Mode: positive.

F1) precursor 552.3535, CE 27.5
strong: [67.0551 [C5H7+],81.0706 [C6H9+],275.2008 [C18H27O2+],293.2113 [C18H29O3+]]
medium: [55.0551 [C4H7+],69.0706 [C5H9+],79.0550 [C6H7+],83.0861 [C6H11+],91.0549 [C7H7+],93.0704 [C7H9+],95.0498 [C6H7O+],95.0861 [C7H11+],105.0704 [C8H9+],107.0495 [C7H7O+],107.0860 [C8H11+],109.0651 [C7H9O+],119.0858 [C9H11+],121.1016 [C9H13+],131.0857 [C10H11+],133.1014 [C10H13+],147.1167 [C11H15+],149.0963 [C10H13O+],159.1171 [C12H15+],161.0964 [C11H13O+],163.1119 [C11H15O+],193.1224 [C12H17O2+],223.1329 [C13H19O3+],225.1124 [C12H17O4+]]
Call: Best ion formula, uncertain: C30H50NO8+.

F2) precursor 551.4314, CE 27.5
strong: [57.0708 [C4H9+],81.0343 [C5H5O+],81.0707 [C6H9+],193.1227 [C12H17O2+],211.1331 [C12H19O3+],551.4314 [precursor]]
medium: [55.0552 [C4H7+],67.0551 [C5H7+],69.0708 [C5H9+],71.0864 [C5H11+],79.0550 [C6H7+],83.0499 [C5H7O+],83.0863 [C6H11+],85.0291 [C4H5O2+],85.1020 [C6H13+],91.0549 [C7H7+],93.0706 [C7H9+],95.0498 [C6H7O+],95.0862 [C7H11+],97.1018 [C7H13+],105.0704 [C8H9+],109.1018 [C8H13+],111.0809 [C7H11O+],119.0860 [C9H11+],147.1170 [C11H15+],175.1120 [C12H15O+]]
weak: [129.0703 [C10H9+],157.1012 [C12H13+]]
Call: Best ion formula, uncertain: C33H59O6+.

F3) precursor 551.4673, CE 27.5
strong: [67.0551 [C5H7+],79.0550 [C6H7+],81.0706 [C6H9+],91.0548 [C7H7+],93.0705 [C7H9+],95.0861 [C7H11+],105.0703 [C8H9+],107.0860 [C8H11+],121.1015 [C9H13+],135.1169 [C10H15+]]
medium: [55.0551 [C4H7+],57.0708 [C4H9+],69.0707 [C5H9+],71.0500 [C4H7O+],71.0863 [C5H11+],83.0862 [C6H11+],85.0654 [C5H9O+],99.0810 [C6H11O+],109.1015 [C8H13+],119.0859 [C9H11+],131.0858 [C10H11+],133.1014 [C10H13+],145.1012 [C11H13+],147.1171 [C11H15+],149.1328 [C11H17+],159.1167 [C12H15+],277.2160 [C18H29O2+],551.4672 [precursor]]
Call: Best ion formula, uncertain: C34H63O5+.

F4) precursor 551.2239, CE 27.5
strong: [144.0810 [C10H10N+],160.0759 [C10H10NO+],353.1497 [C20H21N2O4+],533.2135 [C26H33N2O10+]]
medium: [85.0291 [C4H5O2+],132.0446 [C8H6NO+],132.0811 [C9H10N+],151.0392 [C8H7O3+],265.0978 [C16H13N2O2+],265.1337 [C17H17N2O+],283.1081 [C16H15N2O3+],335.1389,371.1605 [C20H23N2O5+],515.2028 [C26H31N2O9+]]
weak: [69.0342 [C4H5O+],95.0499 [C6H7O+],97.0288 [C5H5O2+],106.0655 [C7H8N+],118.0655 [C8H8N+],124.0398 [C6H6NO2+],125.0238 [C6H5O3+],142.0656 [C10H8N+],161.1077 [C10H13N2+],184.0996,208.0976 [C11H14NO3+],239.1176 [C15H15N2O+],309.1587,551.2255 [precursor]]
Call: Best ion formula, uncertain: C26H35N2O11+.

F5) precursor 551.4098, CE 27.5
strong: [551.4106 [precursor]]
medium: [55.0551 [C4H7+],67.0551 [C5H7+],69.0707 [C5H9+],79.0550 [C6H7+],81.0706 [C6H9+],91.0548 [C7H7+],93.0705 [C7H9+],95.0861 [C7H11+],105.0704 [C8H9+],107.0860 [C8H11+],119.0859 [C9H11+],129.0701 [C10H9+],131.0860 [C10H11+],133.1011 [C10H13+],141.0701 [C11H9+],143.0857 [C11H11+],145.1011 [C11H13+],155.0856 [C12H11+],157.1015 [C12H13+],167.0857 [C13H11+],169.1015 [C13H13+],171.1171 [C13H15+],181.1012 [C14H13+],183.1170 [C14H15+],195.1172 [C15H15+],197.1329 [C15H17+],533.4007 [C36H53O3+]]
Call: Best ion formula, uncertain: C36H55O4+.

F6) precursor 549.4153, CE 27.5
strong: [57.0708 [C4H9+],81.0706 [C6H9+],95.0861 [C7H11+],549.4147 [precursor]]
medium: [55.0551 [C4H7+],67.0551 [C5H7+],69.0707 [C5H9+],71.0863 [C5H11+],79.0549 [C6H7+],81.0342 [C5H5O+],83.0498 [C5H7O+],83.0862 [C6H11+],85.1019 [C6H13+],91.0549 [C7H7+],93.0704 [C7H9+],97.1017 [C7H13+],105.0704 [C8H9+],107.0497 [C7H7O+],107.0860 [C8H11+],109.1014 [C8H13+],119.0858 [C9H11+],121.1015 [C9H13+],135.1170 [C10H15+],145.1013 [C11H13+],163.1119 [C11H15O+],209.1171 [C12H17O3+]]
weak: [83.0134 [C4H3O2+],123.0806 [C8H11O+]]
Call: Best ion formula, uncertain: C33H57O6+. The call may need more than this one scan.

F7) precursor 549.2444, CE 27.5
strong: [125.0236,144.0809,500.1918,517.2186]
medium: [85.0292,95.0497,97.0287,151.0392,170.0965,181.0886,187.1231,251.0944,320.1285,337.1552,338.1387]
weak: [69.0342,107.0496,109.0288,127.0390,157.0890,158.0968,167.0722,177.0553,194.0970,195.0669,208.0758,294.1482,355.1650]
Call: Precursor loses CH4O to 517.2186. By mass alone: 170.0965 C12H12N+, 158.0968 C11H12N+, 144.0809 C10H10N+, 127.0390 C6H7O3+, 125.0236 C6H5O3+, 109.0288 C6H5O2+, 107.0496 C7H7O+, 97.0287 C5H5O2+, 95.0497 C6H7O+, 69.0342 C4H5O+. Tentative formulas, best first: C27H37N2O10+ 0.38.

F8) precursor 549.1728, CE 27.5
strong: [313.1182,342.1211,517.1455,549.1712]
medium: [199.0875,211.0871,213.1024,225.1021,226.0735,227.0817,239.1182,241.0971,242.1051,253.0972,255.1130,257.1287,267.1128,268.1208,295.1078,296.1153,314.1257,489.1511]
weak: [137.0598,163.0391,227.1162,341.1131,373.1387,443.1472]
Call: Precursor loses C2H4O2 to 489.1511. Tentative formulas, best first: C25H29N2O12+ 0.12.

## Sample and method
Study organism: Nyssa sinensis
MS platform: Q Exactive
Project: Reference metabolome of Nyssa sinensis, several tissues, redundant spectra removed
